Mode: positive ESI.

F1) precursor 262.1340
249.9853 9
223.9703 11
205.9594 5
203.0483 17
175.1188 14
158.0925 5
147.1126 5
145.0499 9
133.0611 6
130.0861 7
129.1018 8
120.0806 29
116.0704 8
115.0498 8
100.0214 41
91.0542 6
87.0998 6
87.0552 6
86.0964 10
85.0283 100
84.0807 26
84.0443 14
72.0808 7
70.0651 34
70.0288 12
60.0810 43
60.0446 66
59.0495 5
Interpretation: Fragments with one fitting formula: 129.1018 C6H13N2O+, 120.0806 C8H10N+, 115.0498 C4H7N2O2+, 91.0542 C7H7+, 87.0552 C3H7N2O+, 84.0807 C5H10N+, 72.0808 C4H10N+, 70.0651 C4H8N+, 60.0810 C3H10N+, 60.0446 C2H6NO+, 59.0495 C3H7O+. Possible markers: 120.0806 (phenylalanine immonium), 84.0807 (lysine or pipecolate immonium), 70.0651 (proline immonium). Eluted at 0.7 min.

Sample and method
Organism or sample type: Mus musculus
Acquired on: Q Exactive
Study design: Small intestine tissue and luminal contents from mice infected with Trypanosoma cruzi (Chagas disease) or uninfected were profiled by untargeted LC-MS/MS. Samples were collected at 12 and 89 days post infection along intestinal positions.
Distance from anus: 15 cm
Setting: ileum
Material: small intestine tissue
Time: 12 days post infection
Health: healthy
Method: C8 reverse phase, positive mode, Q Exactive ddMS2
Treatment: uninfected control
Data set: Mice GIMap Small-Intestine Positive
